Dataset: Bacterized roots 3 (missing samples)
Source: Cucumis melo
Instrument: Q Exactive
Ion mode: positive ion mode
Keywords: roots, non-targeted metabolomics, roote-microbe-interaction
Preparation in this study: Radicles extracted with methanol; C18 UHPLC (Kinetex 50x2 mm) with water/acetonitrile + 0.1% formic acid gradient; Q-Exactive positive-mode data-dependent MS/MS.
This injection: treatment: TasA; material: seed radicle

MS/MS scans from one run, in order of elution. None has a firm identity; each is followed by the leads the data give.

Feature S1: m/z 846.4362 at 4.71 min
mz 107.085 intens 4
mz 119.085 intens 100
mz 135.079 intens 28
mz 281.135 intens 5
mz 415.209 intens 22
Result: Low-mass fragments fit 135.079 C9H11O+, 119.085 C9H11+. No confident formula. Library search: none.

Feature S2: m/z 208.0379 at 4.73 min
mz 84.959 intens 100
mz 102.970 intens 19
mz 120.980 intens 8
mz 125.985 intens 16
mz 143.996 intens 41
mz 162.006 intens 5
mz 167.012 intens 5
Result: Probably not a sample metabolite as such: calcium adduct ion, CaC7H10N3O2+. Estimated probability 0.80.

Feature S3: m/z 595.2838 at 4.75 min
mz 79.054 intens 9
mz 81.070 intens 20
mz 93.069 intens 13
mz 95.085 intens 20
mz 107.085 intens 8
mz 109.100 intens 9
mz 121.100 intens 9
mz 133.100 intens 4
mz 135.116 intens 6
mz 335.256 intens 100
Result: Likely the lipid LPI 18:3 (C27H47O12P, [M+H]+). Estimated probability 0.74.
Peaks: m/z 79.054 C6H7+ | m/z 81.070 C6H9+ | m/z 93.069 C7H9+ | m/z 95.085 C7H11+ | m/z 107.085 C8H11+ | m/z 109.100 C8H13+ | m/z 121.100 C9H13+ | m/z 133.100 C10H13+ | m/z 135.116 C10H15+ | m/z 335.256 C21H35O3+

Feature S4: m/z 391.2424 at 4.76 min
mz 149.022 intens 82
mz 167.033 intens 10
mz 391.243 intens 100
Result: C21H36NaO5+; most likely C21H36O5 as [M+Na]+. No structure assigned. Estimated probability 0.72.
Peaks: m/z 149.022 C8H5O3+ | m/z 167.033 C8H7O4+ | m/z 391.243 precursor
Possible structures for C21H36O5 [M+Na]+ (probability): 14% CCCCCCCc1ccc(OCCOCCOCCOCCO)cc1 (in silico) | 5% OCCCCCCCCCc1ccc(OCCOCCOCCO)cc1 (in silico) | 81% not listed

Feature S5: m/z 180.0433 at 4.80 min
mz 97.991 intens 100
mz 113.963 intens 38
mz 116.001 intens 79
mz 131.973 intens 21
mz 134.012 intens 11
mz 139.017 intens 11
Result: Probably not a sample metabolite as such: calcium adduct ion, CaC6H10N3O+. Estimated probability 0.79.

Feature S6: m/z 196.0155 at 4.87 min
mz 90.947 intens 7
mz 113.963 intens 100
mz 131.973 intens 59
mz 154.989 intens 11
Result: Reads as inorganic or metal-containing ion. Estimated probability 0.80.

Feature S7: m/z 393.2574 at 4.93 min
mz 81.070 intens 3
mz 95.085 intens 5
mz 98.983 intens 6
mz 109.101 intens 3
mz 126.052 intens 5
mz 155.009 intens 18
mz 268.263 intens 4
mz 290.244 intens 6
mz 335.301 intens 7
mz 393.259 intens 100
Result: Low-mass fragments fit 109.101 C8H13+, 95.085 C7H11+, 81.070 C6H9+. No confident formula. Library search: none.

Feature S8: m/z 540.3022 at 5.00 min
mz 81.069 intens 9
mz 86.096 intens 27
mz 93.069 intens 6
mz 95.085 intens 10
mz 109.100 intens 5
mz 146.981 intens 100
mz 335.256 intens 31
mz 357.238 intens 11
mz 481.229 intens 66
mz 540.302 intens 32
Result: Tentatively the lipid LPC 18:3 (C26H48NO7P, [M+Na]+). Estimated probability 0.64.
Peaks: m/z 81.069 C6H9+ | m/z 86.096 C5H12N+ | m/z 93.069 C7H9+ | m/z 95.085 C7H11+ | m/z 109.100 C8H13+ | m/z 146.981 C2H5NaO4P+ | m/z 335.256 C21H35O3+ | m/z 481.229 C23H39NaO7P+ loss of C3H9N | m/z 540.302 precursor

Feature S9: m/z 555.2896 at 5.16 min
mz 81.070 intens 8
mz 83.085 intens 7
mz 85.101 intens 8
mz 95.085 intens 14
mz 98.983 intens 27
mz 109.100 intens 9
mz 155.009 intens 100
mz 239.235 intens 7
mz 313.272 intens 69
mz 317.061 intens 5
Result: Likely the lipid LPI 16:0 (C25H49O12P, [M+H-H2O]+). Estimated probability 0.83.
Peaks: m/z 81.070 C6H9+ | m/z 83.085 C6H11+ | m/z 85.101 C6H13+ | m/z 95.085 C7H11+ | m/z 98.983 H4O4P+ | m/z 109.100 C8H13+ | m/z 155.009 C3H8O5P+ | m/z 239.235 C16H31O+ | m/z 313.272 C19H37O3+ | m/z 317.061 C9H18O10P+

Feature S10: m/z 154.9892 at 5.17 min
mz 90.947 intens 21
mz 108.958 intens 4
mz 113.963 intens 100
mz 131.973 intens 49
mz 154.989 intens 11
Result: Reads as inorganic or metal-containing ion. Estimated probability 0.80.

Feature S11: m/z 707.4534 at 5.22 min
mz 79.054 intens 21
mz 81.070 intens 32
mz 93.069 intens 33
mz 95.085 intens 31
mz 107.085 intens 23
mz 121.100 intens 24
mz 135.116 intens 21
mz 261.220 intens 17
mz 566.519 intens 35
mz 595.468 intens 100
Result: Low-mass fragments fit 135.116 C10H15+, 121.100 C9H13+, 107.085 C8H11+, 95.085 C7H11+, 93.069 C7H9+, 81.070 C6H9+, 79.054 C6H7+. No confident formula. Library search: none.

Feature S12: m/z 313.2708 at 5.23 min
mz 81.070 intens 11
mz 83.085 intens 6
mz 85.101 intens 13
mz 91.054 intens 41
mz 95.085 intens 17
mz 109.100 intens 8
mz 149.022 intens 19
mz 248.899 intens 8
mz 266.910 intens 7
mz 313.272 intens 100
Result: Likely the lipid MG 16:0 (C19H38O4, [M+H-H2O]+). Estimated probability 0.74.
Peaks: m/z 81.070 C6H9+ | m/z 83.085 C6H11+ | m/z 85.101 C6H13+ | m/z 91.054 C7H7+ | m/z 95.085 C7H11+ | m/z 109.100 C8H13+ | m/z 313.272 precursor

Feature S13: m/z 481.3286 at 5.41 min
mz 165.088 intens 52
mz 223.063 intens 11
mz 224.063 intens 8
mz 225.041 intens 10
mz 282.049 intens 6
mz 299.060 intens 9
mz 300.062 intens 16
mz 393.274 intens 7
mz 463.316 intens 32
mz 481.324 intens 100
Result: No confident formula. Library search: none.

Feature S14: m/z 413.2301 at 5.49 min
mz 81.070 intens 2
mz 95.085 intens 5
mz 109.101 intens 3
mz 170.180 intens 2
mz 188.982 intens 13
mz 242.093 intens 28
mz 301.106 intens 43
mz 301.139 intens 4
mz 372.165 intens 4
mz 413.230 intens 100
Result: C20H38NaO5S+; most likely C20H38O5S as [M+Na]+. No structure assigned. Estimated probability 0.71.
Peaks: m/z 81.070 C6H9+ | m/z 95.085 C7H11+ | m/z 109.101 C8H13+ | m/z 188.982 C4H6NaO5S+ | m/z 301.106 C12H22NaO5S+ | m/z 413.230 precursor
Possible structures for C20H38O5S [M+Na]+ (probability): 11% CCCCC(CC)COC(=O)CS(=O)CC(=O)OCC(CC)CCCC (in silico) | 89% not listed

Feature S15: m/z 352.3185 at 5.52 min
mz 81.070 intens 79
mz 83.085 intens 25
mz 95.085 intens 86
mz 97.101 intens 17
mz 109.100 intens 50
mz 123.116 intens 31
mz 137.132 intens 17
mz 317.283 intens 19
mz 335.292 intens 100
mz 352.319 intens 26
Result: Tentatively the lipid FA 22:3 (C22H38O2, [M+NH4]+). Estimated probability 0.55.
Peaks: m/z 81.070 C6H9+ | m/z 83.085 C6H11+ | m/z 95.085 C7H11+ | m/z 97.101 C7H13+ | m/z 109.100 C8H13+ | m/z 123.116 C9H15+ | m/z 137.132 C10H17+ | m/z 317.283 C22H37O+ loss of H2O + NH3 | m/z 335.292 C22H39O2+ loss of NH3 | m/z 352.319 precursor
